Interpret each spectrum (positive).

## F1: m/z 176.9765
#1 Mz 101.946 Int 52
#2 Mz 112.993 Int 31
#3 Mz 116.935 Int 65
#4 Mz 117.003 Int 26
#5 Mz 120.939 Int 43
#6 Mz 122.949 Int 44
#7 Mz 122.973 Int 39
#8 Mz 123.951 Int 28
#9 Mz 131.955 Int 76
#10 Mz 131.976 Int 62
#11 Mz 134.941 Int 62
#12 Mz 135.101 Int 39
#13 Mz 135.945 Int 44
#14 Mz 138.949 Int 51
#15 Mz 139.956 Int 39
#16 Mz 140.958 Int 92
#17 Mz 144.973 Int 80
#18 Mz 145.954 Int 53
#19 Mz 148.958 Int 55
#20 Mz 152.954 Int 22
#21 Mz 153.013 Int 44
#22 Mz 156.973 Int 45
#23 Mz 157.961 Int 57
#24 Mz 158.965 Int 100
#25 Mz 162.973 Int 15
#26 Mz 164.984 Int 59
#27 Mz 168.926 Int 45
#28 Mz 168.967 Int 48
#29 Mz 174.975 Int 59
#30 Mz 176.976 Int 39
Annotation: Reads as inorganic or metal-containing ion. It comes off at 825 s.

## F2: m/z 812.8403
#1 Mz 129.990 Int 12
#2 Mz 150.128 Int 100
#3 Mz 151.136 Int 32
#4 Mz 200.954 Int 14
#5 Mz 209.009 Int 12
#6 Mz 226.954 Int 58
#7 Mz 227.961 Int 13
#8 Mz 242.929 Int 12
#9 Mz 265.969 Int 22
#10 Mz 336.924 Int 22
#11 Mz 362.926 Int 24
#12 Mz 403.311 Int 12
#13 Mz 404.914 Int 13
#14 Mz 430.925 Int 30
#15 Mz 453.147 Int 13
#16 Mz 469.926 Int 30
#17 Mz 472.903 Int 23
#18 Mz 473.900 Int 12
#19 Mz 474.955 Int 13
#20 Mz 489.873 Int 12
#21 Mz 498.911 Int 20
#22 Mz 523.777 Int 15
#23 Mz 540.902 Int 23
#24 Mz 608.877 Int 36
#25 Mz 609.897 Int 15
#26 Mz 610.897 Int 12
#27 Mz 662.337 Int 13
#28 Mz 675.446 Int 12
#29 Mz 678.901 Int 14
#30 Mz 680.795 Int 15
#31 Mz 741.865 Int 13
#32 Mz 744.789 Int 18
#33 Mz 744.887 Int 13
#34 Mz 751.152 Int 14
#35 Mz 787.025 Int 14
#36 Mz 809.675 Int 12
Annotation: Losses from the precursor: C5H8O4 to 680.795. It comes off at 782 s.

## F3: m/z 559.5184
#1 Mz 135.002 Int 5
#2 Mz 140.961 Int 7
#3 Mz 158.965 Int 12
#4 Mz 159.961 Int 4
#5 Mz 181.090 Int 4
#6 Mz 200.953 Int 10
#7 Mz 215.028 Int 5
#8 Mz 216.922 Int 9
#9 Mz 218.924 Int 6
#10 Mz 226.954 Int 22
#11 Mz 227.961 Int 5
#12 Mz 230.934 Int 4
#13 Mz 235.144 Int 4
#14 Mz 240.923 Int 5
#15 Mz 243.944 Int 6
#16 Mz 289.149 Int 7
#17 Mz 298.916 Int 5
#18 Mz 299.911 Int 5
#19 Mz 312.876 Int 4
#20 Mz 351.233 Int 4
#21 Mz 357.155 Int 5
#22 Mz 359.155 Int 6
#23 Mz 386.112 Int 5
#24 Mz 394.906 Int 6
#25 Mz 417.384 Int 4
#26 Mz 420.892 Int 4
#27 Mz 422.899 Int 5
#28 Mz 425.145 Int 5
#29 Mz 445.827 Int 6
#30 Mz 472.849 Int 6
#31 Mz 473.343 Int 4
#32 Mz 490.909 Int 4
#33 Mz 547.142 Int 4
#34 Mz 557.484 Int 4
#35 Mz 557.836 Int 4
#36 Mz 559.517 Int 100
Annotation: Reads as inorganic or metal-containing ion. It comes off at 719 s.

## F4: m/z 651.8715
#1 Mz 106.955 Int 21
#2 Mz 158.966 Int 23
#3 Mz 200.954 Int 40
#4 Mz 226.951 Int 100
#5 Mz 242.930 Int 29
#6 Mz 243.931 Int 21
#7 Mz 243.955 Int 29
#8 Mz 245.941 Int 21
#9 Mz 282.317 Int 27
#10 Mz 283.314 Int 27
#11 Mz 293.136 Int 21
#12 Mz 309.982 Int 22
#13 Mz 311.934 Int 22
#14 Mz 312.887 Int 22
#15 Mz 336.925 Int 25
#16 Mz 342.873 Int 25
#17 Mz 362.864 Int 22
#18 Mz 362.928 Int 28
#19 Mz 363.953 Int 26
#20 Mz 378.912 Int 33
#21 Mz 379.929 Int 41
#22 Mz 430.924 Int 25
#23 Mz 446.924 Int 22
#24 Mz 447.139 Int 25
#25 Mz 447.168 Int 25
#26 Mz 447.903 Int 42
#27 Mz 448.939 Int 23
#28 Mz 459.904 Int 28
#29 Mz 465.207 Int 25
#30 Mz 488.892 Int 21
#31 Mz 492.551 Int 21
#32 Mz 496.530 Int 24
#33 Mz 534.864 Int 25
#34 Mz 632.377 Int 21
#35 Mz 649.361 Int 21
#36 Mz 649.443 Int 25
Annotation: Reads as inorganic or metal-containing ion. It comes off at 682 s.

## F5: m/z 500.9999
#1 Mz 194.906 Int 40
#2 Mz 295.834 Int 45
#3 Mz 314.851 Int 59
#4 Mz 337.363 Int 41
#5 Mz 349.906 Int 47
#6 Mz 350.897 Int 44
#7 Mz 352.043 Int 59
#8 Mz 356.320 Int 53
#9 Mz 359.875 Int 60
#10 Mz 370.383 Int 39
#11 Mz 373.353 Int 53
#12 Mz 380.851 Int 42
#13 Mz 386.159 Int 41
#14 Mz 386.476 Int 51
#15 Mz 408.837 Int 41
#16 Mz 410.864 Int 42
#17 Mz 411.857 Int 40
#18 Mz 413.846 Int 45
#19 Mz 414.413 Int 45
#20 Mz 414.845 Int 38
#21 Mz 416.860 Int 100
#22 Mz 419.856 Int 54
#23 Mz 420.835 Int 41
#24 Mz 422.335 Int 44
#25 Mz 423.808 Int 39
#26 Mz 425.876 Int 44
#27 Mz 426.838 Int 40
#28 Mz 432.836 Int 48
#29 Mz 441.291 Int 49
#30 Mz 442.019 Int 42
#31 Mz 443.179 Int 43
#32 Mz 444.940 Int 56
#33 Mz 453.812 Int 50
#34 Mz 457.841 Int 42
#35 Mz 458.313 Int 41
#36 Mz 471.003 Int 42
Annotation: Reads as inorganic or metal-containing ion. It comes off at 835 s.

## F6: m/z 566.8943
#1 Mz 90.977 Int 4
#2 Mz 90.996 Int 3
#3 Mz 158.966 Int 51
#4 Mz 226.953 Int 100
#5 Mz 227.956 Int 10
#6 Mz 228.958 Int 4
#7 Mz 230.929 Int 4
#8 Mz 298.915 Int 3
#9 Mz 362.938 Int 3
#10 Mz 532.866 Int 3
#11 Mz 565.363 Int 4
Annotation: Probably not a sample metabolite as such: salt cluster ion, C8O8F12Na5+. It comes off at 784 s.

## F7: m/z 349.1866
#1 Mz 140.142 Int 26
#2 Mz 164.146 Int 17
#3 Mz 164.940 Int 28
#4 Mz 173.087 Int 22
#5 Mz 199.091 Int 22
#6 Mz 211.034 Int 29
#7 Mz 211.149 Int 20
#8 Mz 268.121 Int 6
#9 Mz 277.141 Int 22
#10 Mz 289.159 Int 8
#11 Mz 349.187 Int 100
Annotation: Best ion formula, uncertain: C18H23F2N4O+. This scan alone may not settle the call. It comes off at 713 s.

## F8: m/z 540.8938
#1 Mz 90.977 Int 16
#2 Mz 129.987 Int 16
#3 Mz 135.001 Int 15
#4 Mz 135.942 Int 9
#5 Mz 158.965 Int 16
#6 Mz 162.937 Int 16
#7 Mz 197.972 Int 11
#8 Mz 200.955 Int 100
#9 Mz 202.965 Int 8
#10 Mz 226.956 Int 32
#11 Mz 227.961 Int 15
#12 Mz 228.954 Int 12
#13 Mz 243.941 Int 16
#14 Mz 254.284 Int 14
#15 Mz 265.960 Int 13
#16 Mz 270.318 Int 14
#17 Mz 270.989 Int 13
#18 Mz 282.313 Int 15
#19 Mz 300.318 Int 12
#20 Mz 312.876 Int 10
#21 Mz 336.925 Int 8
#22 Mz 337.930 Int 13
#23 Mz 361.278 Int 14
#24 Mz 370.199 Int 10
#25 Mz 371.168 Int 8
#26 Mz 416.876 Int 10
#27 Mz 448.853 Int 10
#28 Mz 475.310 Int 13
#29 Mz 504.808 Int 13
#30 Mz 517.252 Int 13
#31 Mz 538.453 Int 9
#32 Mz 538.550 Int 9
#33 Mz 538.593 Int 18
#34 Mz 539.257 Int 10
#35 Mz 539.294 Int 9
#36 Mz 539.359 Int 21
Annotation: Reads as inorganic or metal-containing ion. It comes off at 728 s.

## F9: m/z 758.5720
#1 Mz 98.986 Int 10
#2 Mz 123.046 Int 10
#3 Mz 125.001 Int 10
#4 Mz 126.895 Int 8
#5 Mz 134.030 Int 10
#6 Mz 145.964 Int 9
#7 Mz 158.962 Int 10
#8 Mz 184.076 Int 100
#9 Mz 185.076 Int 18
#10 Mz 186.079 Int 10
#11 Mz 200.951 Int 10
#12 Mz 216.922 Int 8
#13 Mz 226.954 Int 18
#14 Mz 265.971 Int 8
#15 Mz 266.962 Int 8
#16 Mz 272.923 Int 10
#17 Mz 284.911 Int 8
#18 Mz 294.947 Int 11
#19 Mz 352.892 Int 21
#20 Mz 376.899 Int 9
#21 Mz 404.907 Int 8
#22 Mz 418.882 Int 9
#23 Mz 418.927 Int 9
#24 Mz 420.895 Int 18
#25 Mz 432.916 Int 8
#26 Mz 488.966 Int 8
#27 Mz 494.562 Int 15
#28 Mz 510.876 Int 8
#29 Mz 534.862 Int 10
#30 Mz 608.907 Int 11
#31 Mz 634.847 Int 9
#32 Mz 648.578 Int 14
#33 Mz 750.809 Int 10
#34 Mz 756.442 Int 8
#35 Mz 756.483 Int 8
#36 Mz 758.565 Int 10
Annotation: Probably PC 34:2, C42H80NO8P, as [M+H]+. It comes off at 652 s.

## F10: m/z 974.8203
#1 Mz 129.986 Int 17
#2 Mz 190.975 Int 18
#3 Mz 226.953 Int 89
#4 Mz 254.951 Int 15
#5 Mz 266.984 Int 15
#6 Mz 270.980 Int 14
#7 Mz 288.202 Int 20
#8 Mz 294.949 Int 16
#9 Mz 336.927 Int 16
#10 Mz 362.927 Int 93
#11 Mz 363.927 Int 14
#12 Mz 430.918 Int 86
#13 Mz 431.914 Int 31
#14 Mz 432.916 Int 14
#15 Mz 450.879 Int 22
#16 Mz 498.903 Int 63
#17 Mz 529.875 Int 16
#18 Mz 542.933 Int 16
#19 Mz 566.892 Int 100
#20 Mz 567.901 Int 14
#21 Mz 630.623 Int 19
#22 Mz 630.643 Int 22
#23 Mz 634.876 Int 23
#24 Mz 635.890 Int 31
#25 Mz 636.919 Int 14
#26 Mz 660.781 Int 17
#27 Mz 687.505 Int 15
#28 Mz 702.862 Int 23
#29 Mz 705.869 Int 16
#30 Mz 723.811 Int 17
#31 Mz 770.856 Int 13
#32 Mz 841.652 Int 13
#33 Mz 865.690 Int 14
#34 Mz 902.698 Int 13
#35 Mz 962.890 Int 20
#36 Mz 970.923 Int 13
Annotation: Best ion formula, uncertain: C63H108NO6+. This scan alone may not settle the call. Much of the strong signal is not assigned to this ion. It comes off at 766 s.

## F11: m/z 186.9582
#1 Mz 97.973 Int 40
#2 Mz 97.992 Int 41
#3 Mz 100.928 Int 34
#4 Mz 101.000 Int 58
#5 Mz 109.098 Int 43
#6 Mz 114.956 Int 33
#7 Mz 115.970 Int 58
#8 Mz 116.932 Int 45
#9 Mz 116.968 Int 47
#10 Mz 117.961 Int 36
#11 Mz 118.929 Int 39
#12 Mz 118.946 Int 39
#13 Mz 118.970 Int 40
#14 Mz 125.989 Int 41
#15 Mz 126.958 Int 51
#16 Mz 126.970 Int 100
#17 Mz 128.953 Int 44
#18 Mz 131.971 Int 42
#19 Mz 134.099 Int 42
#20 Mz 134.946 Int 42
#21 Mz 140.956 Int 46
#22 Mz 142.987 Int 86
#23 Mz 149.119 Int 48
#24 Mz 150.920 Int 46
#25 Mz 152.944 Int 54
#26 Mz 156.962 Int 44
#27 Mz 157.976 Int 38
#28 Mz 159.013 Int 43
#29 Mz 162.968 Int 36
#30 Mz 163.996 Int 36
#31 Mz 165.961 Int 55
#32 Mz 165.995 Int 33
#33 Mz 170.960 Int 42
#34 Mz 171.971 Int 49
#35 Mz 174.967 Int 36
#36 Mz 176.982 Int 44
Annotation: Reads as inorganic or metal-containing ion. It comes off at 839 s.

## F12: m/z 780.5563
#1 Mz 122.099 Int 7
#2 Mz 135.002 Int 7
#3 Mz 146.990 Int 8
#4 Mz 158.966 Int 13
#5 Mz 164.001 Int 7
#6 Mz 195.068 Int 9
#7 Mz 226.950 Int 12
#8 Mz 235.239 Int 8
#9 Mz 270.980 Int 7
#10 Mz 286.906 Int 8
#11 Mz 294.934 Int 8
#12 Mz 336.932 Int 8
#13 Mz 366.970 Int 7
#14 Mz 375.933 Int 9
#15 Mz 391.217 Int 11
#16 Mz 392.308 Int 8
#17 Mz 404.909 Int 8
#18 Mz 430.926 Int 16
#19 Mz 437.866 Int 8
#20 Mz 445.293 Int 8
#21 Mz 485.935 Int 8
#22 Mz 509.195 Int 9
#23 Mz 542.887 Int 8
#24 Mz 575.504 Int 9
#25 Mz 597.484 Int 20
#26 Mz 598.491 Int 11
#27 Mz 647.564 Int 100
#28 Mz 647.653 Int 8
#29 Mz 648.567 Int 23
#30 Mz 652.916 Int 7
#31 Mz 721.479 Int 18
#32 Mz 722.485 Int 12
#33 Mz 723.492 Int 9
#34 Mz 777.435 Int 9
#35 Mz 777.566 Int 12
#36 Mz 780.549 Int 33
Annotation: Ion C42H80NNaO8P+, likely [M+Na]+ of C42H80NO8P; structure open. Likely class: Glycerophospholipids. It comes off at 645 s.
Assigned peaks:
  721.479 = C39H71NaO8P+ (loss of C3H9N)
  780.549 = C42H80NNaO8P+ (precursor)

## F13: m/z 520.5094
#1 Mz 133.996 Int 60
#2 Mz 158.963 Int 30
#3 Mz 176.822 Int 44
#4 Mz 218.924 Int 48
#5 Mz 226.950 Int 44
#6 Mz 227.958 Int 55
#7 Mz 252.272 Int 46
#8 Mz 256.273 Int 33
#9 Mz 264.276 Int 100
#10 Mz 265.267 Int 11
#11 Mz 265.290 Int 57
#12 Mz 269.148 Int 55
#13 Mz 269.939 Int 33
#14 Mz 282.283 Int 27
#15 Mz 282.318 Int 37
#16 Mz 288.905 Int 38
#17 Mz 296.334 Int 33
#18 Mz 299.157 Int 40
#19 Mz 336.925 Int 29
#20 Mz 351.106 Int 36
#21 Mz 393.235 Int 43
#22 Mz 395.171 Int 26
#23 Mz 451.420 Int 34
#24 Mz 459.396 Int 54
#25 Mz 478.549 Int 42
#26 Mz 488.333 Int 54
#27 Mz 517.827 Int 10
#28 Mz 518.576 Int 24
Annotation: Best ion formula, uncertain: C34H66NO2+. This scan alone may not settle the call. Much of the strong signal is not assigned to this ion. It comes off at 662 s.

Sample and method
Organism or sample type: Homo sapiens
Acquired on: maXis
Study design: Mucus samples from cystic fibrosis patients (paired lung and sinus), non-CF sinusitis patients and healthy controls were profiled by LC-MS/MS. The design allows comparing sample site (lung vs sinus) within patients.
Preparation in this study: Mucus samples analysed by UPLC-MS/MS on a maXis QTOF instrument.
Sample metadata: material: sinus mucus
Project: CF sinusitis samples
Keywords: cystic fibrosis, sinusitis, sputum
